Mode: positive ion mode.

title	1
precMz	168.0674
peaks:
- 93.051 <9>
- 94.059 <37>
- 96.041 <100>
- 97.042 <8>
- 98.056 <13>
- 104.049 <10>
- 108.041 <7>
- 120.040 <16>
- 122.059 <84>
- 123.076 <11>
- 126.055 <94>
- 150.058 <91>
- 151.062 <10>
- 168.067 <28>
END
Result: Tentative composition C8H10NO3+. RT 12.0 min.

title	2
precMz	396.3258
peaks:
- 98.095 <100> = C6H12N+
- 105.068 <5> = C8H9+
- 107.084 <5> = C8H11+
- 109.100 <6> = C8H13+
- 126.126 <14> = C8H16N+
- 131.083 <4> = C10H11+
- 133.100 <7> = C10H13+
- 145.100 <5> = C11H13+
- 147.115 <5> = C11H15+
- 150.127 <4> = C10H16N+
- 157.101 <7> = C12H13+
- 159.118 <5> = C12H15+
- 382.311 <10> = C26H40NO+ (CH2 lost)
- 396.327 <36> = C27H42NO+ (precursor)
END
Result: Ion C27H42NO+, likely [M+H]+ of C27H41NO; structure open. Likely class: Steroids and steroid derivatives. Confidence 0.76. RT 12.9 min.

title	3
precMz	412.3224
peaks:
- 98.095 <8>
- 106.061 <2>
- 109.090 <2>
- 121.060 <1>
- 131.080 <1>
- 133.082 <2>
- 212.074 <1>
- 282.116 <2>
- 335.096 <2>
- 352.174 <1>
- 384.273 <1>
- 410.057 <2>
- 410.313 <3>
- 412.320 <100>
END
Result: By mass alone: 98.095 C6H12N+. Formula: undetermined. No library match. RT 9.6 min.

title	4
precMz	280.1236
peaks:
- 106.040 <9> = C5H4N3+
- 121.050 <100> = C5H5N4+
- 122.055 <21>
- 123.066 <26> = C5H7N4+
- 139.020 <6> = C7H7OS+
- 148.062 <79>
- 149.066 <9>
- 164.017 <9> = C8H6NOS+
- 166.071 <4>
- 196.068 <21>
- 197.071 <5>
- 262.113 <51> = C12H16N5S+ (H2O lost)
- 263.115 <10>
- 280.123 <25> = C12H18N5OS+ (precursor)
END
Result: Ion C12H18N5OS+, likely [M+H]+ of C12H17N5OS; structure open. Confidence 0.76. RT 11.2 min.
Chance of each structure for C12H17N5OS [M+H]+: CSc1nc(NCC=C(C)CO)c2c(ncn2C)n1 (13%) | something else (87%)

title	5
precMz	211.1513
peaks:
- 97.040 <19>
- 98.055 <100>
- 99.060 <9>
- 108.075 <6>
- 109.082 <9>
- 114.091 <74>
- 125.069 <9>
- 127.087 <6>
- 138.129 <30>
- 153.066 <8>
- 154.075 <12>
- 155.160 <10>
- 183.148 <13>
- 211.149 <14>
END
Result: Formula: undetermined. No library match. RT 7.8 min.

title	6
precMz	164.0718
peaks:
- 91.056 <8>
- 94.028 <13> = C5H4NO+ (C4H6O lost)
- 95.034 <100>
- 96.041 <16>
- 105.070 <8> = C8H9+ (CHNO2 lost)
- 108.047 <34>
- 112.041 <8>
- 117.057 <14>
- 120.043 <74> = C7H6NO+ (C2H4O lost)
- 121.048 <46>
- 122.055 <12>
- 136.065 <8>
- 146.053 <18>
- 164.073 <42>
END
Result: Ion C9H10NO2+, likely [M+H]+ of C9H9NO2; structure open. Confidence 0.74. RT 7.0 min.

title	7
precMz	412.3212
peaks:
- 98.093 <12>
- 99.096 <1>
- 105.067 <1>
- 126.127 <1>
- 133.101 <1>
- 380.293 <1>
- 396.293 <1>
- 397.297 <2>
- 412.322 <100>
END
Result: Composition C27H42NO2+; not identified further. RT 11.2 min.

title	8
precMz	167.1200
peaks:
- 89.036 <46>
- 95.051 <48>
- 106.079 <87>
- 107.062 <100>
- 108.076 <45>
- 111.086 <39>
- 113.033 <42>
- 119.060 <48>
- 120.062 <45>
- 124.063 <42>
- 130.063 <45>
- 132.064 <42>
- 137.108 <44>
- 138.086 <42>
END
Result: Tentative composition C9H15N2O+. A better scan would help confirm this. Some main peaks are unassigned, so the spectrum may be mixed. RT 7.2 min.

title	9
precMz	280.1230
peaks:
- 106.045 <8>
- 107.045 <6>
- 108.043 <4>
- 121.050 <54> = C5H5N4+
- 122.056 <10>
- 123.065 <14> = C5H7N4+
- 129.048 <4>
- 148.063 <24>
- 149.064 <4>
- 164.012 <5>
- 262.112 <100> = C12H16N5S+ (H2O lost)
- 263.114 <18>
- 264.111 <10>
- 280.124 <29> = C12H18N5OS+ (precursor)
END
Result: Ion C12H18N5OS+, likely [M+H]+ of C12H17N5OS; structure open. Confidence 0.74. RT 11.1 min.
Chance of each structure for C12H17N5OS [M+H]+: CSc1nc(NCC=C(C)CO)c2c(ncn2C)n1 (13%) | something else (87%)

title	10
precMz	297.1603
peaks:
- 94.047 <1>
- 108.044 <2> = C6H6NO+
- 154.063 <2> = C11H8N+
- 182.093 <2>
- 196.187 <1>
- 251.158 <1>
- 264.113 <2>
- 266.048 <1>
- 272.260 <1>
- 279.148 <19> = C18H19N2O+ (H2O lost)
- 280.142 <4>
- 281.147 <2>
- 295.165 <1>
- 297.158 <100> = C18H21N2O2+ (precursor)
END
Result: Tentative composition C18H21N2O2+. Confidence 0.61. RT 9.6 min.

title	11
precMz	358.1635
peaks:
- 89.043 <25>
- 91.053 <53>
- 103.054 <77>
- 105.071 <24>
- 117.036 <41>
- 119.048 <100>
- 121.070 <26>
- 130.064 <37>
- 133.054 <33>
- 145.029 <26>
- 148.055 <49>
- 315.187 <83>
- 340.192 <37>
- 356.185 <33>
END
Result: Composition C20H24NO5+; not identified further. A better scan would help confirm this. RT 13.1 min.

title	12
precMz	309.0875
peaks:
- 205.082 <3>
- 263.083 <99> = C16H11N2O2+ (CH2O2 lost)
- 264.084 <19>
- 265.086 <2>
- 281.092 <56> = C16H13N2O3+ (CO lost)
- 282.094 <9>
- 291.078 <17> = C17H11N2O3+ (H2O lost)
- 292.080 <4>
- 309.087 <100> = C17H13N2O4+ (precursor)
END
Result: [M+H]+ of C17H12N2O4, probably Flazin, O=C(O)c1cc2c([nH]c3ccccc32)c(-c2ccc(CO)o2)n1. Confidence 0.74. RT 12.0 min.
Chance of each structure for C17H12N2O4 [M+H]+: Flazin, O=C(O)c1cc2c([nH]c3ccccc32)c(-c2ccc(CO)o2)n1 (74%) | something else (26%)

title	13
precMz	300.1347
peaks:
- 104.049 <3>
- 120.075 <5> = C3H10N3O2+
- 128.048 <4>
- 130.064 <19> = C9H8N+
- 132.048 <6>
- 146.060 <3>
- 167.063 <5>
- 255.095 <3>
- 265.094 <3>
- 266.099 <3>
- 282.123 <43> = C16H16N3O2+ (H2O lost)
- 283.109 <100> = C16H15N2O3+ (NH3 lost)
- 284.110 <15>
- 285.109 <3>
END
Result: Ion C16H18N3O3+, likely [M+H]+ of C16H17N3O3; structure open. A better scan would help confirm this. Confidence 0.89. RT 7.2 min.
Chance of each structure for C16H17N3O3 [M+H]+: O=C1C2CC3(O)c4ccccc4NC3N2C(=O)C2CCCN12 (44%) | something else (56%)

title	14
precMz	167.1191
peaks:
- 93.045 <32> = C5H5N2+ (C4H10O lost)
- 96.065 <20>
- 106.068 <19>
- 107.061 <54> = C6H7N2+ (C3H8O lost)
- 108.078 <39>
- 109.070 <46>
- 110.089 <19>
- 121.075 <100> = C7H9N2+ (C2H6O lost)
- 122.082 <88>
- 133.071 <37>
- 136.099 <32>
- 137.105 <83> = C8H13N2+ (CH2O lost)
- 148.086 <24>
- 149.106 <46> = C9H13N2+ (H2O lost)
END
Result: Ion C9H15N2O+, likely [M+H]+ of C9H14N2O; structure open. Confidence 0.75. RT 7.4 min.

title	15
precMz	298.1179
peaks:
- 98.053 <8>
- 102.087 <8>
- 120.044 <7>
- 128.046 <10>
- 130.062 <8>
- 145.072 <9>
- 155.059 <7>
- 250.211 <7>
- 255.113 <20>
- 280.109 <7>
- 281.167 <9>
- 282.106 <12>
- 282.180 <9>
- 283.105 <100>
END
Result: Composition C16H16N3O3+; not identified further. This ion alone may not settle the call. Some main peaks are unassigned, so the spectrum may be mixed. RT 6.6 min.

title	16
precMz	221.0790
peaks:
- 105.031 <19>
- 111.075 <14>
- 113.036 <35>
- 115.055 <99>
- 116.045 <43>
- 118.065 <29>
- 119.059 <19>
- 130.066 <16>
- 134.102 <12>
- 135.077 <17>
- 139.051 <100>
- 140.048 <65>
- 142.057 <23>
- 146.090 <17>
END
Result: Losses from the precursor: C3H2O3 to 135.077. By mass alone: 146.090 C5H12N3O2+. Formula: undetermined. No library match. RT 9.7 min.

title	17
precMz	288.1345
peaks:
- 94.060 <11>
- 95.008 <6>
- 118.062 <13> = C3H8N3O2+
- 120.050 <20>
- 121.074 <6> = C7H9N2+
- 125.070 <100> = C6H9N2O+
- 126.073 <11>
- 132.046 <20>
- 133.049 <7>
- 146.060 <12> = C9H8NO+
- 154.068 <7>
- 195.072 <11>
- 268.113 <16>
- 288.137 <12>
END
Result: Tentative composition C15H18N3O3+. A better scan would help confirm this. Confidence 0.79. RT 8.4 min.

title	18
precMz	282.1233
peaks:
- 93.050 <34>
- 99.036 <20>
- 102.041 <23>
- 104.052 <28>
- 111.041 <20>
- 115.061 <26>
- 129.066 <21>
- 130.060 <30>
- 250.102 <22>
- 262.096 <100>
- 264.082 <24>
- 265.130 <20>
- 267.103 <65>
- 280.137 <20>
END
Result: Composition C16H16N3O2+; not identified further. This ion alone may not settle the call. RT 7.5 min.

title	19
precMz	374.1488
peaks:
- 91.055 <5> = C7H7+
- 100.036 <11>
- 103.049 <8> = C3H7N2O2+
- 109.021 <7>
- 115.049 <11> = C4H7N2O2+
- 118.064 <9> = C8H8N+
- 121.064 <17> = C8H9O+
- 130.064 <90> = C9H8N+
- 158.059 <41> = C10H8NO+
- 159.065 <13>
- 170.066 <6>
- 315.110 <100> = C20H15N2O2+ (C2H5NO lost)
- 316.111 <22>
- 356.140 <10> = C22H18N3O2+ (H2O lost)
END
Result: Tentative composition C22H20N3O3+. Confidence 0.61. RT 7.7 min.

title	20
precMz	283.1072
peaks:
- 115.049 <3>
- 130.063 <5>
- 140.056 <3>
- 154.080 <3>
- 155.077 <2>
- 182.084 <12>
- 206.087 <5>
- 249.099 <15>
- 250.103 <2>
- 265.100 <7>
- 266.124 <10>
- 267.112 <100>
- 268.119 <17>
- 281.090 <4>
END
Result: Tentative composition C14H16N2NaO3+. This ion alone may not settle the call. RT 6.7 min.

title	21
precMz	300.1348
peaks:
- 104.046 <2>
- 130.067 <10>
- 140.050 <6> = C10H6N+
- 157.074 <2>
- 265.096 <5> = C16H13N2O2+ (H2O + NH3 lost)
- 282.122 <27> = C16H16N3O2+ (H2O lost)
- 283.108 <100> = C16H15N2O3+ (NH3 lost)
- 284.109 <19>
- 300.137 <16>
END
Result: Ion C16H18N3O3+, likely [M+H]+ of C16H17N3O3; structure open. A better scan would help confirm this. Confidence 0.89. RT 7.1 min.
Chance of each structure for C16H17N3O3 [M+H]+: O=C1C2CC3(O)c4ccccc4NC3N2C(=O)C2CCCN12 (44%) | something else (56%)

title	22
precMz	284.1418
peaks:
- 103.053 <14> = C8H7+
- 104.050 <2>
- 117.053 <3>
- 118.065 <2>
- 128.047 <3>
- 130.065 <100> = C9H8N+
- 131.067 <8>
- 132.078 <7> = C4H10N3O2+
- 267.112 <24> = C16H15N2O2+ (NH3 lost)
- 268.108 <4> = C15H14N3O2+ (CH4 lost)
END
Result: Likely cyclo(L-Trp-L-Pro), O=C1NC(Cc2c[nH]c3ccccc23)C(=O)N2CCCC12 or a close isomer (C16H17N3O2, [M+H]+). Confidence 0.71. RT 8.6 min.
Chance of each structure for C16H17N3O2 [M+H]+: cyclo(L-Trp-L-Pro), O=C1NC(Cc2c[nH]c3ccccc23)C(=O)N2CCCC12 (71%) | CC=C1C(=O)NC(Cc2c[nH]c3ccccc23)C(=O)N1C (4%) | O=C1NC(Cc2cc3ccccc3[nH]2)C(=O)N2CCCC12 (3%) | something else (22%)

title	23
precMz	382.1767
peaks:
- 130.063 <43> = C9H8N+
- 131.069 <4>
- 133.052 <4>
- 158.064 <17>
- 159.064 <7>
- 295.177 <3> = C19H23N2O+ (C2HNO3 lost)
- 308.191 <4>
- 317.097 <4>
- 336.123 <4> = C20H18NO4+ (CH6N2 lost)
- 345.212 <5>
- 364.147 <8>
- 365.155 <4>
- 380.189 <6>
- 382.179 <100>
END
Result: Tentative composition C21H24N3O4+. Confidence 0.61. RT 8.3 min.

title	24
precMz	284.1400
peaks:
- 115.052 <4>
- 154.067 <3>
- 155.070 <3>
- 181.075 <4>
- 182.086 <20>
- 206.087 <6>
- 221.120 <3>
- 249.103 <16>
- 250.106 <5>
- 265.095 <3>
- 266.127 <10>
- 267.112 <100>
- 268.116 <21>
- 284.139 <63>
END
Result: Reads as metal adduct ion. Confidence 0.69. RT 6.5 min.

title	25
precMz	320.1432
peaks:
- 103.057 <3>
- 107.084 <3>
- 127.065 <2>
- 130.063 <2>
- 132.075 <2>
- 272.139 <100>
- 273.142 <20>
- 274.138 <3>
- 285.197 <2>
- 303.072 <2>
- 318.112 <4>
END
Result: Losses from the precursor: CH4S to 272.139. Tentative formulas, best first: C16H22N3O2S+ (score 0.66, explains 68%). The first would be C16H21N3O2S as [M+H]+. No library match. RT 13.3 min.

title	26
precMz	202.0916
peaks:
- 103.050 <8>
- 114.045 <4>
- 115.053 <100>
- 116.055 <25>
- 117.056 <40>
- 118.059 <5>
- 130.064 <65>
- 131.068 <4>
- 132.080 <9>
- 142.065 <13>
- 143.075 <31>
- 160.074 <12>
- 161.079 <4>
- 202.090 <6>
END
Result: Tentative formulas, best first: C9H16NO2S+ (score 0.30, explains 56%). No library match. RT 6.9 min.

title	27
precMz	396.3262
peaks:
- 98.095 <100> = C6H12N+
- 105.068 <5> = C8H9+
- 107.084 <5> = C8H11+
- 109.100 <6> = C8H13+
- 121.099 <4> = C9H13+
- 126.126 <16> = C8H16N+
- 131.084 <5> = C10H11+
- 133.099 <7> = C10H13+
- 145.100 <7> = C11H13+
- 147.115 <6> = C11H15+
- 157.101 <9> = C12H13+
- 159.116 <8> = C12H15+
- 382.310 <11> = C26H40NO+ (CH2 lost)
- 396.326 <19> = C27H42NO+ (precursor)
END
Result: Ion C27H42NO+, likely [M+H]+ of C27H41NO; structure open. Likely class: Steroids and steroid derivatives. Confidence 0.77. RT 13.0 min.

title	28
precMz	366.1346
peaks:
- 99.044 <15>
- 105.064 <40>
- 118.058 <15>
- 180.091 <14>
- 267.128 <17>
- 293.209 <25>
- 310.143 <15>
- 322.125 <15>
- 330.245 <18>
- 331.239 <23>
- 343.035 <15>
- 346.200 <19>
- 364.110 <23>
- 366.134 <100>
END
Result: Tentative composition C19H21NNaO5+. This ion alone may not settle the call. Some main peaks are unassigned, so the spectrum may be mixed. RT 11.5 min.

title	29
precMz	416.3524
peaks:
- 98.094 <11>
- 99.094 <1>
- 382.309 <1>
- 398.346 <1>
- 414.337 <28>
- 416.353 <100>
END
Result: Composition C27H46NO2+; not identified further. RT 11.0 min.

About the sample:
Sample origin: Bacteria (unidentified marine isolate)
MS platform: micrOTOF-Q II
Preparation in this study: Cultures in A1 liquid medium extracted with ethyl acetate; reverse phase C18 LC-MS on micrOTOF-Q II, electrospray positive mode.
This injection: insecticidal activity class: C; method: C18 reverse phase, ESI positive, micrOTOF-Q II; extract: ethyl acetate; material: bacterial culture extract; medium: A1 liquid medium
Dataset: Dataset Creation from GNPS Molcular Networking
